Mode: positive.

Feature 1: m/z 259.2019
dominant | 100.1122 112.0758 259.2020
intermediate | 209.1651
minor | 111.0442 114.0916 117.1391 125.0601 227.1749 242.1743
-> [M+H]+ of C13H26N2O3; a weak lead is 7-(6-aminohexylamino)-7-oxoheptanoic acid, NCCCCCCNC(=O)CCCCCC(=O)O or something close to it. Likely class: Fatty Acyls. tR 89 s.
Possible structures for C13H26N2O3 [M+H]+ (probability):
  7-(6-aminohexylamino)-7-oxoheptanoic acid, NCCCCCCNC(=O)CCCCCC(=O)O (0.27)
  methyl 6-(6-aminohexylamino)-6-oxohexanoate, COC(=O)CCCCC(=O)NCCCCCCN (0.03)
  something else (0.70)
Peaks:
  m/z 100.1122 C6H14N+
  m/z 111.0442 C6H7O2+
  m/z 112.0758 C6H10NO+
  m/z 114.0916 C6H12NO+
  m/z 117.1391 C6H17N2+
  m/z 125.0601 C7H9O2+
  m/z 209.1651 C12H21N2O+ (CH6O2 lost)
  m/z 227.1749 C12H23N2O2+ (CH4O lost)
  m/z 242.1743 C13H24NO3+ (NH3 lost)
  m/z 259.2020 C13H27N2O3+ (precursor)

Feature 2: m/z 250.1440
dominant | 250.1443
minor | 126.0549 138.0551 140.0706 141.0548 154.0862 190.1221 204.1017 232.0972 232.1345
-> Composition C14H20NO3+; not identified further. tR 90 s.
Peaks:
  m/z 126.0549 C6H8NO2+
  m/z 138.0551 C7H8NO2+
  m/z 140.0706 C7H10NO2+
  m/z 141.0548 C7H9O3+
  m/z 154.0862 C8H12NO2+ (C6H8O lost)
  m/z 190.1221 C12H16NO+ (C2H4O2 lost)
  m/z 204.1017 C12H14NO2+ (C2H6O lost)
  m/z 250.1443 C14H20NO3+ (precursor)

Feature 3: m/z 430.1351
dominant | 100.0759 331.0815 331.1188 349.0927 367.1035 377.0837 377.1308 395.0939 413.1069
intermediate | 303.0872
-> Composition C18H24NO11+; not identified further. tR 93 s.
Peaks:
  m/z 303.0872 C16H15O6+
  m/z 331.0815 C17H15O7+ (CH9NO4 lost)
  m/z 349.0927 C17H17O8+ (CH7NO3 lost)
  m/z 367.1035 C17H19O9+ (CH5NO2 lost)
  m/z 377.1308 C15H23NO10+•
  m/z 413.1069 C18H21O11+ (NH3 lost)

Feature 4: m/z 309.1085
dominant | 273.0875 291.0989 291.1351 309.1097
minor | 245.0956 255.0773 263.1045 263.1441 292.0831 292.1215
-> C14H17N2O6+; most likely C14H16N2O6 as [M+H]+. No structure assigned. tR 91 s.
Peaks:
  m/z 255.0773 C14H11N2O3+ (3 H2O lost)
  m/z 273.0875 C14H13N2O4+ (2 H2O lost)
  m/z 291.0989 C14H15N2O5+ (H2O lost)
  m/z 292.0831 C14H14NO6+ (NH3 lost)
  m/z 309.1097 C14H17N2O6+ (precursor)

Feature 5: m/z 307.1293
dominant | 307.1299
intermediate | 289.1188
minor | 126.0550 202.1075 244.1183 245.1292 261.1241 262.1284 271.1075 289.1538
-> Composition C15H19N2O5+; not identified further. This scan alone may not settle the call. tR 97 s.
Peaks:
  m/z 126.0550 C6H8NO2+
  m/z 202.1075 C9H16NO4+
  m/z 245.1292 C14H17N2O2+ (CH2O3 lost)
  m/z 261.1241 C14H17N2O3+ (CH2O2 lost)
  m/z 271.1075 C15H15N2O3+ (2 H2O lost)
  m/z 289.1188 C15H17N2O4+ (H2O lost)
  m/z 307.1299 C15H19N2O5+ (precursor)

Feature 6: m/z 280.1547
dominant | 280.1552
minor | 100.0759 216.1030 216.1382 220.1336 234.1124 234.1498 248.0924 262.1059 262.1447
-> Best ion formula, uncertain: C15H22NO4+. tR 89 s.
Peaks:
  m/z 100.0759 C5H10NO+
  m/z 216.1030 C13H14NO2+ (C2H8O2 lost)
  m/z 216.1382 C14H18NO+ (CH2O2 + H2O lost)
  m/z 220.1336 C13H18NO2+ (C2H4O2 lost)
  m/z 234.1124 C13H16NO3+ (C2H6O lost)
  m/z 234.1498 C14H20NO2+ (CH2O2 lost)
  m/z 262.1447 C15H20NO3+ (H2O lost)
  m/z 280.1552 C15H22NO4+ (precursor)

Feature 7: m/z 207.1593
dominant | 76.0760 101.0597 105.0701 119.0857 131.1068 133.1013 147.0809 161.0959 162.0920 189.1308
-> Composition C10H23O4+; not identified further. This scan alone may not settle the call. tR 94 s.

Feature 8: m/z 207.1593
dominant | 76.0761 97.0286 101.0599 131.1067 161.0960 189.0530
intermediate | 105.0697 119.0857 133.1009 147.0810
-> C10H23O4+; most likely C10H22O4 as [M+H]+. No structure assigned. tR 88 s.

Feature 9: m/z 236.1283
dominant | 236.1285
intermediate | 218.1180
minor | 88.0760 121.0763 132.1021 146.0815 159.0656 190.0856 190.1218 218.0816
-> C13H18NO3+; most likely C13H17NO3 as [M+H]+. No structure assigned. tR 95 s.
Peaks:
  m/z 88.0760 C4H10NO+
  m/z 132.1021 C6H14NO2+
  m/z 146.0815 C6H12NO3+ (C7H6 lost)
  m/z 190.0856 C11H12NO2+ (C2H6O lost)
  m/z 218.1180 C13H16NO2+ (H2O lost)
  m/z 236.1285 C13H18NO3+ (precursor)

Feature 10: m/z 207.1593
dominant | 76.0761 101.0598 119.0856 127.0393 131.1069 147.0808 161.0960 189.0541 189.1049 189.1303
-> C10H23O4+; most likely C10H22O4 as [M+H]+. No structure assigned. tR 101 s.

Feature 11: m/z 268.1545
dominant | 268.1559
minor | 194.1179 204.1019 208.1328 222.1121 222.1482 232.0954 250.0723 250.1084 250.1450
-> Composition C14H22NO4+; not identified further. tR 98 s.
Peaks:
  m/z 194.1179 C11H16NO2+ (C3H6O2 lost)
  m/z 204.1019 C12H14NO2+ (C2H8O2 lost)
  m/z 208.1328 C12H18NO2+ (C2H4O2 lost)
  m/z 222.1121 C12H16NO3+ (C2H6O lost)
  m/z 222.1482 C13H20NO2+ (CH2O2 lost)
  m/z 250.1450 C14H20NO3+ (H2O lost)
  m/z 268.1559 C14H22NO4+ (precursor)

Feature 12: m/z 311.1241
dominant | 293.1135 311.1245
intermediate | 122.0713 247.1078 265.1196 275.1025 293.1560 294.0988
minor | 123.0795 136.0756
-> C14H19N2O6+; most likely C14H18N2O6 as [M+H]+. No structure assigned. tR 99 s.
Peaks:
  m/z 136.0756 C8H10NO+
  m/z 247.1078 C13H15N2O3+ (CH2O2 + H2O lost)
  m/z 265.1196 C13H17N2O4+ (CH2O2 lost)
  m/z 275.1025 C14H15N2O4+ (2 H2O lost)
  m/z 293.1135 C14H17N2O5+ (H2O lost)
  m/z 294.0988 C14H16NO6+ (NH3 lost)
  m/z 311.1245 C14H19N2O6+ (precursor)

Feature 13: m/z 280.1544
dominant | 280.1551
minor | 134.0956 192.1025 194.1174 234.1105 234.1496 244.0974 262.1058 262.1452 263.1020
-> Composition C15H22NO4+; not identified further. tR 101 s.
Peaks:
  m/z 134.0956 C9H12N+
  m/z 192.1025 C11H14NO2+ (C4H8O2 lost)
  m/z 194.1174 C11H16NO2+ (C4H6O2 lost)
  m/z 234.1496 C14H20NO2+ (CH2O2 lost)
  m/z 262.1452 C15H20NO3+ (H2O lost)
  m/z 280.1551 C15H22NO4+ (precursor)

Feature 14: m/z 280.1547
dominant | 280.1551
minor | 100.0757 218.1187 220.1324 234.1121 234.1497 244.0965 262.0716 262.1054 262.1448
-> Best ion formula, uncertain: C15H22NO4+. tR 95 s.
Peaks:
  m/z 100.0757 C5H10NO+
  m/z 218.1187 C13H16NO2+ (C2H6O2 lost)
  m/z 234.1121 C13H16NO3+ (C2H6O lost)
  m/z 234.1497 C14H20NO2+ (CH2O2 lost)
  m/z 262.1448 C15H20NO3+ (H2O lost)
  m/z 280.1551 C15H22NO4+ (precursor)

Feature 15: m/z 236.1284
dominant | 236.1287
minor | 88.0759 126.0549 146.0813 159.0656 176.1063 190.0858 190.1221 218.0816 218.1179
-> C13H18NO3+; most likely C13H17NO3 as [M+H]+. No structure assigned. tR 88 s.
Peaks:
  m/z 88.0759 C4H10NO+
  m/z 126.0549 C6H8NO2+
  m/z 146.0813 C6H12NO3+ (C7H6 lost)
  m/z 176.1063 C11H14NO+ (C2H4O2 lost)
  m/z 190.0858 C11H12NO2+ (C2H6O lost)
  m/z 190.1221 C12H16NO+ (CH2O2 lost)
  m/z 218.1179 C13H16NO2+ (H2O lost)
  m/z 236.1287 C13H18NO3+ (precursor)

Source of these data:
Source given for the study: environmental samples
Instrument: Q Exactive
Study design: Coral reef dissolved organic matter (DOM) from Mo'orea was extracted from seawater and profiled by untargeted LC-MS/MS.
Method: Q Exactive LC-MS/MS, PPL extract
Setting: coral reef, Mo'orea
Material: seawater DOM (PPL extract)
Study: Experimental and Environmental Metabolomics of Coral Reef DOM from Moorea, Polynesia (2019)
